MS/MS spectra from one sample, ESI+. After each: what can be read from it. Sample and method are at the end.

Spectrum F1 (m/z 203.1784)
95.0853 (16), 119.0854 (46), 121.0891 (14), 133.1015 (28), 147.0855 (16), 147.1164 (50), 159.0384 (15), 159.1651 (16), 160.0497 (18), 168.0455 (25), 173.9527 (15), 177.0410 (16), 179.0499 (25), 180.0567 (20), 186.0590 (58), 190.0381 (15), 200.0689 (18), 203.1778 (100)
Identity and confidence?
Ion formula C15H23+; adduct and structure open. This scan alone may not settle the call. Much of the strong signal is not assigned to this ion. Elutes at 368 s.

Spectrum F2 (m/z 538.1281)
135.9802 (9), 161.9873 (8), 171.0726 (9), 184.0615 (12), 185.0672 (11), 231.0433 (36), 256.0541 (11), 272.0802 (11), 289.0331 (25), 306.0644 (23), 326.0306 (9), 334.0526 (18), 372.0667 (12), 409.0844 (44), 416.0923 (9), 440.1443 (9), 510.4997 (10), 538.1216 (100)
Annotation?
Ranked ion formulas (unconfirmed): C17H29N3NaO13S+ 0.35. Neutral losses: C5H7NO3 to 409.0844. Elutes at 47 s.

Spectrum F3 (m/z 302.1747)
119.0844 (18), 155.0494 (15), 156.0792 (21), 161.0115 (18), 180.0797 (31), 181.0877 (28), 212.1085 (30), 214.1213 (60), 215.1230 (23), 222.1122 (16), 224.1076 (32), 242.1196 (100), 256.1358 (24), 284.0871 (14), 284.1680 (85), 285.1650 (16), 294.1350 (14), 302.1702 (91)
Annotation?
Low-mass fragments fit 156.0792 C11H10N+, 119.0844 C9H11+. Elutes at 221 s.

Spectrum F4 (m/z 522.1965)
224.1057 (11, C15H14NO+), 226.0847 (11, C14H12NO2+), 256.1315 (100, C16H18NO2+), 257.1354 (16), 274.0688 (8, C14H12NO5+), 274.1405 (21, C16H20NO3+), 522.1970 (8, C25H32NO11+ (precursor))
Annotation?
Tentative composition C25H32NO11+. Elutes at 220 s.

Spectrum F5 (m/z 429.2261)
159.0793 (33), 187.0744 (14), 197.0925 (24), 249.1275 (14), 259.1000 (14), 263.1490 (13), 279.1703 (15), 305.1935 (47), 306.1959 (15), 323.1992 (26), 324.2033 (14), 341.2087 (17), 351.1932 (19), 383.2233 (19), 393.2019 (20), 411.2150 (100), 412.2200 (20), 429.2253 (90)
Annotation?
Tentative composition C25H33O6+. This scan alone may not settle the call. Elutes at 279 s.

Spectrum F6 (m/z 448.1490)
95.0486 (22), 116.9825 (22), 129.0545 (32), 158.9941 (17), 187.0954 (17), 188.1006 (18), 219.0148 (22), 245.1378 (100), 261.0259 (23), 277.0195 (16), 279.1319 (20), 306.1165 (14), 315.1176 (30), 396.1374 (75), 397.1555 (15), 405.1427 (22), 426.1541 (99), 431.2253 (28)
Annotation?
Neutral losses: HNCO to 405.1427. Low-mass fragments fit 95.0486 C6H7O+. Elutes at 251 s.

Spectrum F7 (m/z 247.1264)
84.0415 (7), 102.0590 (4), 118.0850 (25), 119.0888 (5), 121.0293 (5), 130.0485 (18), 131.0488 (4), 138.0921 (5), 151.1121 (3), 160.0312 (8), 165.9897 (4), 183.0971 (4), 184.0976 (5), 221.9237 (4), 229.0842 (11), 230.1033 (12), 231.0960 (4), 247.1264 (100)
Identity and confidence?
Tentative composition C10H19N2O5+. Elutes at 44 s.

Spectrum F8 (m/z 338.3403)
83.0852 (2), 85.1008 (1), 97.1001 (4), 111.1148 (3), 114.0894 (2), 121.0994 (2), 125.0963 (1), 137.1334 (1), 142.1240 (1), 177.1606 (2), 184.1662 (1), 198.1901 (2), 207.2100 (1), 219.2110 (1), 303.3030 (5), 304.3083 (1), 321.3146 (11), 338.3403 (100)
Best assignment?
Ion formula C22H44NO+; adduct and structure open. Elutes at 674 s.

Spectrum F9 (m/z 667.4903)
81.0306 (5, C3H6NaO+), 125.0564 (13, C5H10NaO2+), 163.1469 (8, C12H19+), 203.1794 (6), 243.1711 (28, C17H23O+), 244.1733 (5), 345.2382 (100), 346.2426 (18), 349.1406 (50), 350.1424 (6), 485.1849 (7)
Identity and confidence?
Tentative composition C40H68NaO6+. Elutes at 477 s.

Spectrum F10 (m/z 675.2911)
243.1691 (7, C15H24NaO+), 345.2383 (16), 346.2425 (15), 349.1392 (100), 350.1433 (39), 351.1456 (5)
What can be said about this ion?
Tentative composition C40H44NaO8+. Elutes at 481 s.

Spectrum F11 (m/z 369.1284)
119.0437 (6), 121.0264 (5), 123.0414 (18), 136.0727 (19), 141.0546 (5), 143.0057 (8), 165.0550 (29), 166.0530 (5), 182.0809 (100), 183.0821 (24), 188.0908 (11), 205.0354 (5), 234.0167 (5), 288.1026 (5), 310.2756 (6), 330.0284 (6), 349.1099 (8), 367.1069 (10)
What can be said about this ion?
Tentative composition C16H21N2O8+. This scan alone may not settle the call. Elutes at 26 s.

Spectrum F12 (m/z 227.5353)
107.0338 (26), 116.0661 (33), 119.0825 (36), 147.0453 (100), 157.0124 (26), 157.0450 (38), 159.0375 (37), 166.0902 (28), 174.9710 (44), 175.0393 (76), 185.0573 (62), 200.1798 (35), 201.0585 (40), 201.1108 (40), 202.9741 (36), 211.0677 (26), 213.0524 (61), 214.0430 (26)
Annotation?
Unassigned. Elutes at 84 s.

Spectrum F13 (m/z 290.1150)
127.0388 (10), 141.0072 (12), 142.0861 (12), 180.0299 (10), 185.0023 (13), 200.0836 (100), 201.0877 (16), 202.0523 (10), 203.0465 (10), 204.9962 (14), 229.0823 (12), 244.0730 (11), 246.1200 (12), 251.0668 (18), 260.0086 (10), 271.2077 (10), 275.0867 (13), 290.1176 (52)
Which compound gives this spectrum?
Ranked ion formulas (unconfirmed): C11H20N3O4S+ 0.15. Neutral losses: C2H6O to 244.0730. Elutes at 41 s.

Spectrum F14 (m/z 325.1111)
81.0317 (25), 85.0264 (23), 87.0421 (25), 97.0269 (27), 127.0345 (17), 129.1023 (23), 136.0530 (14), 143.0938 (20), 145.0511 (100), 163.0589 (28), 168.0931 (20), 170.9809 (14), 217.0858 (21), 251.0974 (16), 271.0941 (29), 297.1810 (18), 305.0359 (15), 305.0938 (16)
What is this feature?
Neutral losses: C6H10O5 to 163.0589. Elutes at 105 s.

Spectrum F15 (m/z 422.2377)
85.0254 (6), 123.0822 (7), 127.0355 (5), 145.0466 (10), 179.1422 (18, C12H19O+), 189.1249 (8, C13H17O+), 207.1359 (41, C13H19O2+), 208.1394 (5), 225.1476 (100, C13H21O3+), 226.1527 (8), 243.1577 (75, C13H23O4+), 244.1628 (10), 299.1142 (16), 317.1252 (7), 341.1258 (10), 343.1558 (5), 359.1334 (5), 422.2391 (7, C19H36NO9+ (precursor))
Which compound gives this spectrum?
Ion C19H36NO9+, likely [M+NH4]+ of C19H32O9; structure open. This scan alone may not settle the call. Elutes at 134 s.

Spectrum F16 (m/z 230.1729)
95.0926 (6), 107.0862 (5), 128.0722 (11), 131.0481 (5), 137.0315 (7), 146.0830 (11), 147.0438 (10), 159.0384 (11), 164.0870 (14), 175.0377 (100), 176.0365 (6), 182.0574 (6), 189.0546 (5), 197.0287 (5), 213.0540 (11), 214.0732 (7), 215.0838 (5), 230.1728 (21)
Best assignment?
Tentative composition C12H24NO3+. Elutes at 169 s.

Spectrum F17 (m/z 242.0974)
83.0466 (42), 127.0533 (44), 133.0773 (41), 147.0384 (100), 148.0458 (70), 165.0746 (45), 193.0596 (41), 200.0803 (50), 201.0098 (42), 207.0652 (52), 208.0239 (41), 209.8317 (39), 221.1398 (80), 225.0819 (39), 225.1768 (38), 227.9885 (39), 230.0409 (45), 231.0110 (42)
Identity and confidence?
Tentative composition C9H17NNaO5+. Another ion of the same compound would help confirm this. Much of the strong signal is not assigned to this ion. Elutes at 68 s.

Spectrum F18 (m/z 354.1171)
147.0419 (7, C9H7O2+), 177.0397 (15, C9H7NO3+•), 190.0850 (25, C11H12NO2+), 192.0640 (100, C10H10NO3+), 193.0699 (8), 352.1368 (61)
Identity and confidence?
Tentative composition C16H20NO8+. This scan alone may not settle the call. Elutes at 89 s.

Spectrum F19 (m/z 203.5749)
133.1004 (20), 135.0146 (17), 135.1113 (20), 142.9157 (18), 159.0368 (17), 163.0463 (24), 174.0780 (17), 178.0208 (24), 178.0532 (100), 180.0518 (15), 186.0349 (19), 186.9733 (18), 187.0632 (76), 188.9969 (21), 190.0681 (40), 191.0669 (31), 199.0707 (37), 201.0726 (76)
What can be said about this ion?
No annotation. Elutes at 400 s.

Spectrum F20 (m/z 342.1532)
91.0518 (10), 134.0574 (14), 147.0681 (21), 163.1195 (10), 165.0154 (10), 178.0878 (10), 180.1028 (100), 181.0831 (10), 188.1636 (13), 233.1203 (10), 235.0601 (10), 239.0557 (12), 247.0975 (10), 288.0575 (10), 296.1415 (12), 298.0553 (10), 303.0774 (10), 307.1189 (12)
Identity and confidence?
Tentative composition C16H24NO7+. This scan alone may not settle the call. Elutes at 103 s.

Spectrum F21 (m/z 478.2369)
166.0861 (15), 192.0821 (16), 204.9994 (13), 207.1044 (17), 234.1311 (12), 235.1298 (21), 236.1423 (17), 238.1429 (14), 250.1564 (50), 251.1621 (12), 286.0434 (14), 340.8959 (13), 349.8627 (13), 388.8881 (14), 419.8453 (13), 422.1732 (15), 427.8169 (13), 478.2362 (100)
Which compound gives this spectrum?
Neutral losses: C4H8 to 422.1732. Elutes at 544 s.

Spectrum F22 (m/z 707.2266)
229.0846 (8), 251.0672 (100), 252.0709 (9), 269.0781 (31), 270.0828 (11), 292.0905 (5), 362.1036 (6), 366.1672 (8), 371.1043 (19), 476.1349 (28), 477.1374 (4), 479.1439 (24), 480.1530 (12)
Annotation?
Ranked ion formulas (unconfirmed): C32H39N2O16+ 0.10. Elutes at 330 s.

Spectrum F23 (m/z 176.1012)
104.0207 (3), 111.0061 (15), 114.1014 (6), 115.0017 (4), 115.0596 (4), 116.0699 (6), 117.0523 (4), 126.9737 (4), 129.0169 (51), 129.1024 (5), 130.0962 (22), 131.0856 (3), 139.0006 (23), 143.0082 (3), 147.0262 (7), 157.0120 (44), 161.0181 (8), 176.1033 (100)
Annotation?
Neutral losses: CH2O2 to 130.0962. Low-mass fragments fit 130.0962 C5H12N3O+, 116.0699 C5H10NO2+, 114.1014 C5H12N3+. Elutes at 19 s.

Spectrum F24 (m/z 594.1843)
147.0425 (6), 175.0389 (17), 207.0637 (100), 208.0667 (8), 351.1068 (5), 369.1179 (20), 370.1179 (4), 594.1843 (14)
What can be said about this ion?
Ranked ion formulas (unconfirmed): C28H33N3NaO8S+ 0.32. Elutes at 102 s.

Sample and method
Organism or sample type: Citrus sinensis
Acquired on: maXis 4G
Study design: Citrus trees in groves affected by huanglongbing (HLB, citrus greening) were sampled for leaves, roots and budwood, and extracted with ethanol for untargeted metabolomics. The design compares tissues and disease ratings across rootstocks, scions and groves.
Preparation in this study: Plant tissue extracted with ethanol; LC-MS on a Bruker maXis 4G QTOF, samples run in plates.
This injection: material: Leaf; hlb disease rating: 3.5; genotype: rootstock: Cleopatra Mandarin; strain: Temple
Project: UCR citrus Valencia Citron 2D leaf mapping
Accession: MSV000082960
